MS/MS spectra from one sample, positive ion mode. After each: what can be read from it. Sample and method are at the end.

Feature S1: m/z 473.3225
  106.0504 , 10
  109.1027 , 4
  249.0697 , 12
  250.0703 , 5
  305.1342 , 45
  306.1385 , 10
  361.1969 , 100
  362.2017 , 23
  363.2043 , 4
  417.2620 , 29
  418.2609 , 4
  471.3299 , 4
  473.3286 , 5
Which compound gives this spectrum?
Tentative composition C29H46O3P+. This scan alone may not settle the call. Some main peaks are unassigned, so the spectrum may be mixed. Retention 559 s.

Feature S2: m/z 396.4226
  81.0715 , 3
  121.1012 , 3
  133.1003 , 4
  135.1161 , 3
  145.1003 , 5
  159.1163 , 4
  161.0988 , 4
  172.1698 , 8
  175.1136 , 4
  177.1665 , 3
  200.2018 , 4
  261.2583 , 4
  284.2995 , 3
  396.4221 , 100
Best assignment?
Tentative composition C26H54NO+. This scan alone may not settle the call. Retention 619 s.

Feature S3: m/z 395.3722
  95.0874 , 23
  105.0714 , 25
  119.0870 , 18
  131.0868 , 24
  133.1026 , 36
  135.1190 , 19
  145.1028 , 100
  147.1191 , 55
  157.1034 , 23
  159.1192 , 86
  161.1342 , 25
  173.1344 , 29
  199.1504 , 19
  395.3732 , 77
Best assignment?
Formula: undetermined. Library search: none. Retention 554 s.

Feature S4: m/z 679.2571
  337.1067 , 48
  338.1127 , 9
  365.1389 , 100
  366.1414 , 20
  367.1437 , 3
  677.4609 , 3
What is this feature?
Ranked ion formulas (unconfirmed): C33H43O15+ (91% of fragment height). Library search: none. Retention 593 s.

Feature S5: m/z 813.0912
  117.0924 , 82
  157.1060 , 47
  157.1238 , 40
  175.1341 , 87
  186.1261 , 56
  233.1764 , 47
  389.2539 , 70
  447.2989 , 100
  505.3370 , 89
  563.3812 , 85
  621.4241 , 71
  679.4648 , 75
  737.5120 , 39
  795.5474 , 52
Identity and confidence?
By mass alone: 157.1238 C9H17O2+, 117.0924 C6H13O2+. Formula: undetermined. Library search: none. Retention 593 s.

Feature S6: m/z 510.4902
  142.9403 , 3
  224.2385 , 13 (C15H30N+)
  225.2386 , 2
  236.2392 , 100 (C16H30N+)
  237.2416 , 21
  252.2702 , 13 (C17H34N+)
  254.2489 , 15 (C16H32NO+)
  255.2517 , 3
  264.2702 , 90 (C18H34N+)
  265.2728 , 20
  282.2808 , 13 (C18H36NO+)
  283.2842 , 4
  474.4693 , 2
  492.4821 , 5 (C32H62NO2+ loss of H2O)
What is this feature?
Tentatively the lipid Cer 32:1;O2 (C32H63NO3, [M+H]+). Estimated probability 0.61. Retention 616 s.

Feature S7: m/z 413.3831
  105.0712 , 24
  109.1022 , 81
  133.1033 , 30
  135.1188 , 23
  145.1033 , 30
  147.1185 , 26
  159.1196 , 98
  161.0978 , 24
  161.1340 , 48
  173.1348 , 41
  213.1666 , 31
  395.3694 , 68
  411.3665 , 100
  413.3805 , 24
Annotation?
By mass alone: 109.1022 C8H13+. Formula: undetermined. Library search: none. Retention 556 s.

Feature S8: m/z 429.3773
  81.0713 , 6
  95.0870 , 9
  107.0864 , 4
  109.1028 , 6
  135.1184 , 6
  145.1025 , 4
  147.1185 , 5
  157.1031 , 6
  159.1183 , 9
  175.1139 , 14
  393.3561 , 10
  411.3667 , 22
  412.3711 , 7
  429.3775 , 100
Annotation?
Losses from the precursor: H2O to 411.3667, 2 H2O to 393.3561. By mass alone: 135.1184 C10H15+, 109.1028 C8H13+, 107.0864 C8H11+, 95.0870 C7H11+, 81.0713 C6H9+. Formula: undetermined. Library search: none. Retention 565 s.

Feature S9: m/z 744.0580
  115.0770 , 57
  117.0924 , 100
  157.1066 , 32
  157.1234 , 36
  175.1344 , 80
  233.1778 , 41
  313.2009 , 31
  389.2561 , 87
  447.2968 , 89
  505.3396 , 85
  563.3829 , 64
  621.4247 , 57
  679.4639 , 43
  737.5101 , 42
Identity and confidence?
By mass alone: 117.0924 C6H13O2+, 115.0770 C6H11O2+. Formula: undetermined. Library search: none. Retention 567 s.

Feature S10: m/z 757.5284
  117.0923 , 3 (C6H13O2+)
  157.1051 , 3
  175.1349 , 3
  184.0745 , 2
  186.1261 , 3
  389.2542 , 4
  447.2986 , 4
  505.3402 , 3
  563.3795 , 3
  621.4273 , 3
  679.4649 , 2
  737.5034 , 2
  755.5696 , 2
  757.5287 , 100 (precursor)
Best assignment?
Tentative composition C42H75N2NaO6P+. Another ion of the same compound would help confirm this. Estimated probability 0.83. Retention 565 s.

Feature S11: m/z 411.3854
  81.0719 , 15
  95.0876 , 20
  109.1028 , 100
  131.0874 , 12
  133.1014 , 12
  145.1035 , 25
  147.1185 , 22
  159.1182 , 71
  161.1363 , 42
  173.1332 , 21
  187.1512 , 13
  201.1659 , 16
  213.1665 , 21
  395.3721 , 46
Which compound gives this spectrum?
The ion is C26H51O3+. This scan alone may not settle the call. Retention 558 s.

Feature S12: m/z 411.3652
  81.0698 , 4 (C6H9+)
  95.0864 , 8 (C7H11+)
  105.0699 , 3 (C8H9+)
  109.1026 , 5 (C8H13+)
  121.1021 , 3 (C9H13+)
  123.1188 , 5
  145.1015 , 5 (C11H13+)
  157.1023 , 4 (C12H13+)
  159.1195 , 8
  161.1306 , 4 (C12H17+)
  199.1504 , 4
  409.3455 , 4
  411.3649 , 100 (precursor)
Identity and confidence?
The ion is C29H47O+. Class: Steroids and steroid derivatives. This scan alone may not settle the call. Estimated probability 0.93. Retention 610 s.
Possible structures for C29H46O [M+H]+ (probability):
- Stigmasta-3,5-dien-7-one, CCC(CCC(C)C1CCC2C3C(=O)C=C4C=CCCC4(C)C3CCC12C)C(C)C (0.29)
- CCC(CCC(C)C1CCC2C3=CC=C4CC(O)C=CC4(C)C3CCC21C)C(C)C (0.09)
- CCC(CCC(C)C1CCC2C3CC(=O)C4=CC=CCC4(C)C3CCC12C)C(C)C (0.03)
- C=C1CCC(O)CC1=CC=C1CCCC2(C)C1CCC2C(C)C=CC(CC)C(C)C (0.03)
- none of these (0.56)

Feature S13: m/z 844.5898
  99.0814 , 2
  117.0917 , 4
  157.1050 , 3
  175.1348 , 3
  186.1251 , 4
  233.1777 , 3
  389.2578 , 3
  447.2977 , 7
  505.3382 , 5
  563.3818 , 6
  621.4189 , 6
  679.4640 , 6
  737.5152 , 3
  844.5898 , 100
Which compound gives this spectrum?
Formula: undetermined. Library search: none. Retention 601 s.

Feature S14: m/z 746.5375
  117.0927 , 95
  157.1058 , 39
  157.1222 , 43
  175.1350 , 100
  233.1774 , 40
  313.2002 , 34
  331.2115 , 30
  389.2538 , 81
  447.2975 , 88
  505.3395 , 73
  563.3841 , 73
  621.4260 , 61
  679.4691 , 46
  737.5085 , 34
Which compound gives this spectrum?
By mass alone: 117.0927 C6H13O2+. Ranked ion formulas (unconfirmed): C40H76NO11+ (87% of fragment height). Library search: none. Retention 565 s.

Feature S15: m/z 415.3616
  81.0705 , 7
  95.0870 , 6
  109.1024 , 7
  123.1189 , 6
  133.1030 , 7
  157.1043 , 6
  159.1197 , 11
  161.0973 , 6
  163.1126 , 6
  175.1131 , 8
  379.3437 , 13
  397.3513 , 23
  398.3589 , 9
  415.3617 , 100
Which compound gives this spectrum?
Losses from the precursor: H2O to 397.3513, 2 H2O to 379.3437. By mass alone: 109.1024 C8H13+, 95.0870 C7H11+, 81.0705 C6H9+. Formula: undetermined. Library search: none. Retention 549 s.

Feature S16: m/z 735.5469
  87.0453 , 33 (C4H7O2+)
  108.0868 , 65
  115.0766 , 40 (C6H11O2+)
  117.0920 , 73 (C6H13O2+)
  137.1095 , 28
  157.1230 , 39 (C9H17O2+)
  175.1342 , 50
  233.1767 , 26
  282.2831 , 48
  300.2924 , 28
  554.5219 , 100 (C38H68NO+)
  555.5237 , 40
  572.5308 , 72
  573.5334 , 23
What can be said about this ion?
Tentative composition C42H76N2O6P+. This scan alone may not settle the call. Estimated probability 0.76. Retention 564 s.

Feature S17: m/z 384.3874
  69.0709 , 28 (C5H9+)
  81.0714 , 35 (C6H9+)
  83.0866 , 78 (C6H11+)
  97.1020 , 55 (C7H13+)
  100.0765 , 47 (C5H10NO+)
  107.0870 , 33 (C8H11+)
  111.0808 , 26 (C7H11O+)
  111.1179 , 32 (C8H15+)
  114.0920 , 33 (C6H12NO+)
  121.1009 , 32 (C9H13+)
  128.1084 , 30 (C7H14NO+)
  135.1186 , 44
  366.3768 , 100
  384.3861 , 40 (precursor)
Annotation?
C24H50NO2+; most likely C24H49NO2 as [M+H]+. No structure assigned. Estimated probability 0.92. Retention 591 s.

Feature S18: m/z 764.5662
  87.0459 , 46
  99.0825 , 37
  108.0868 , 100
  115.0769 , 43 (C6H11O2+)
  117.0922 , 94 (C6H13O2+)
  137.1074 , 39
  157.1241 , 55
  166.1288 , 21
  175.1345 , 93
  184.0755 , 30 (C12H10NO+)
  233.1759 , 41 (C12H25O4+)
  291.2153 , 10
  309.2339 , 16
  761.2567 , 10
What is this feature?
Tentative composition C44H79NO7P+. This scan alone may not settle the call. Estimated probability 0.60. Retention 579 s.

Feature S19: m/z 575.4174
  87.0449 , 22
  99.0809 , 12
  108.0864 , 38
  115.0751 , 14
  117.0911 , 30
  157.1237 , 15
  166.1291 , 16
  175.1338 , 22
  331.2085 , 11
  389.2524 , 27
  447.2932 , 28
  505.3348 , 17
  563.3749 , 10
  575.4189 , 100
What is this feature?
By mass alone: 157.1237 C9H17O2+, 87.0449 C4H7O2+. Formula: undetermined. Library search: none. Retention 614 s.

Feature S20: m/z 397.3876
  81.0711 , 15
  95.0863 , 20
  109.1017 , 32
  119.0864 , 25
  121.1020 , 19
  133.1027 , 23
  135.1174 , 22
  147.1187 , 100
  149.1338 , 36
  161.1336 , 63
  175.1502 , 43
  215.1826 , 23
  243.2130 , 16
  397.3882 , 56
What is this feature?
By mass alone: 149.1338 C11H17+, 135.1174 C10H15+, 121.1020 C9H13+, 109.1017 C8H13+, 95.0863 C7H11+, 81.0711 C6H9+. Formula: undetermined. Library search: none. Retention 549 s.

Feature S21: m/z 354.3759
  88.0764 , 4 (C4H10NO+)
  95.0862 , 1 (C7H11+)
  102.0914 , 2 (C5H12NO+)
  116.1071 , 2 (C6H14NO+)
  172.1683 , 1 (C10H22NO+)
  186.1875 , 2
  228.2311 , 2 (C14H30NO+)
  284.2975 , 1 (C18H38NO+ loss of C5H10)
  352.2176 , 1
  354.3765 , 100 (precursor)
What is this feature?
Tentative composition C23H48NO+. This scan alone may not settle the call. Estimated probability 0.61. Retention 602 s.
Possible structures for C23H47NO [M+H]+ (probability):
- N-hexylheptadecanamide, CCCCCCCCCCCCCCCCC(=O)NCCCCCC (0.20)
- N-hexadecylheptanamide, CCCCCCCCCCCCCCCCNC(=O)CCCCCC (0.07)
- none of these (0.73)

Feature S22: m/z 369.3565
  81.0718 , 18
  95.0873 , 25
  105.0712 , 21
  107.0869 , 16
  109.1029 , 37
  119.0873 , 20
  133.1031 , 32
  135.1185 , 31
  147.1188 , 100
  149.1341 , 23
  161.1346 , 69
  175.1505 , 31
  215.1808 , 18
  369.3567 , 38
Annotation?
By mass alone: 107.0869 C8H11+. Formula: undetermined. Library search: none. Retention 628 s.

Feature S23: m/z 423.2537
  95.0865 , 5 (C7H11+)
  107.0863 , 5 (C8H11+)
  109.1014 , 7 (C8H13+)
  121.1014 , 6 (C9H13+)
  134.9837 , 11 (C3H4O4P+)
  147.1182 , 6 (C11H15+)
  152.9959 , 39 (C3H6O5P+)
  162.9808 , 27
  163.1491 , 5 (C12H19+)
  180.9906 , 100 (C4H6O6P+)
  181.9957 , 6
  199.0009 , 15
  237.0549 , 9
  407.3783 , 5
Best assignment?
C20H40O7P+; most likely C20H39O7P as [M+H]+. No structure assigned. This scan alone may not settle the call. Estimated probability 0.79. Retention 614 s.
Possible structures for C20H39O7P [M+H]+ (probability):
- dibutyl 2-dibutoxyphosphorylbutanedioate, CCCCOC(=O)CC(C(=O)OCCCC)P(=O)(OCCCC)OCCCC (0.26)
- (1,4-dioctoxy-1,4-dioxobutan-2-yl)phosphonic acid, CCCCCCCCOC(=O)CC(C(=O)OCCCCCCCC)P(=O)(O)O (0.10)
- none of these (0.64)

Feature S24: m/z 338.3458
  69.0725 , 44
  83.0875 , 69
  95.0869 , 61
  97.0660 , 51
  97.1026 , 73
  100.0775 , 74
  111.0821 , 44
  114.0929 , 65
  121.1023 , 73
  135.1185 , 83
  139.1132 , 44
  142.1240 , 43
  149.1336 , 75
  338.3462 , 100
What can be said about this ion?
By mass alone: 142.1240 C8H16NO+, 139.1132 C9H15O+, 121.1023 C9H13+, 114.0929 C6H12NO+, 111.0821 C7H11O+, 97.1026 C7H13+, 95.0869 C7H11+. Formula: undetermined. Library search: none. Retention 552 s.

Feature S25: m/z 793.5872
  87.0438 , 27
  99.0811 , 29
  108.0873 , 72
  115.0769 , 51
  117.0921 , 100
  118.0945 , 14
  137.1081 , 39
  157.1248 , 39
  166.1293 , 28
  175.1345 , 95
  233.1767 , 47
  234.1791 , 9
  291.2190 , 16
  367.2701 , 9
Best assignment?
By mass alone: 137.1081 C8H13N2+, 115.0769 C6H11O2+, 87.0438 C4H7O2+. Formula: undetermined. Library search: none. Retention 590 s.

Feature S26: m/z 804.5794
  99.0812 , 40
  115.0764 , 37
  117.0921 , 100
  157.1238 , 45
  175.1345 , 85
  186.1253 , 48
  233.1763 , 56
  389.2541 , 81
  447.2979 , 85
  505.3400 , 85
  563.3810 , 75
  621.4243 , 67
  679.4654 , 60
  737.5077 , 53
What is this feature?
By mass alone: 157.1238 C9H17O2+. Formula: undetermined. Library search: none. Retention 590 s.

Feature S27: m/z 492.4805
  82.0665 , 8 (C5H8N+)
  224.2381 , 11 (C15H30N+)
  236.2387 , 100 (C16H30N+)
  237.2428 , 20
  238.2472 , 7
  252.2694 , 9 (C17H34N+)
  254.2504 , 20
  264.2686 , 79 (C18H34N+)
  265.2728 , 18
  282.2800 , 18 (C18H36NO+)
  354.8155 , 6
  363.7935 , 6
  381.8022 , 12
  426.7964 , 7
Identity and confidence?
Tentatively the lipid Cer 32:1;O2 (C32H63NO3, [M+H-H2O]+). Estimated probability 0.58. Retention 616 s.

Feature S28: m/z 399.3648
  97.0647 , 37 (C6H9O+)
  109.0663 , 75 (C7H9O+)
  109.1023 , 88 (C8H13+)
  121.1015 , 58 (C9H13+)
  123.0845 , 40
  135.1188 , 37
  145.0990 , 37 (C11H13+)
  147.1171 , 38 (C11H15+)
  149.0990 , 38
  149.1334 , 42 (C11H17+)
  177.1270 , 40 (C12H17O+)
  177.1631 , 38 (C13H21+)
  399.3624 , 100 (precursor)
What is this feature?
C28H47O+; most likely C28H46O as [M+H]+. No structure assigned. Class: Steroids and steroid derivatives. This scan alone may not settle the call. Estimated probability 0.81. Retention 632 s.
Possible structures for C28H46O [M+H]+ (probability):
- campest-4-en-3-one, CC(C)C(C)CCC(C)C1CCC2C3CCC4=CC(=O)CCC4(C)C3CCC12C (0.19)
- CCC(C)CCCC(C)C1CCC2C3CCC4=CC(=O)CCC4(C)C3CCC12C (0.08)
- CC(C)CCCC(C)C1CCC2C3C(C)CC4=CC(=O)CCC4(C)C3CCC12C (0.03)
- CC(C)CCCC(C)C1CCC2C3CC=C4CC(C)(O)C=CC4(C)C3CCC12C (0.03)
- none of these (0.67)

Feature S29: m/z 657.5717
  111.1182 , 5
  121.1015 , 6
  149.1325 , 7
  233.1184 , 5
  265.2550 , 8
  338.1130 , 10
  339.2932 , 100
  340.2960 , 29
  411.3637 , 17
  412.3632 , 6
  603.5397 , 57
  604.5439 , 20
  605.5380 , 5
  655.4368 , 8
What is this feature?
Losses from the precursor: 3 H2O to 603.5397. By mass alone: 121.1015 C9H13+, 111.1182 C8H15+. Formula: undetermined. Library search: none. Retention 584 s.

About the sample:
Sample origin: Homo sapiens
Acquired on: maXis
Preparation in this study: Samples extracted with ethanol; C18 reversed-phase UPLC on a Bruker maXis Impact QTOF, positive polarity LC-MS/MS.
Method: C18 RP-UPLC maXis Impact positive mode
Clinical group: healthy late preterm infant
Material: feces
Tags: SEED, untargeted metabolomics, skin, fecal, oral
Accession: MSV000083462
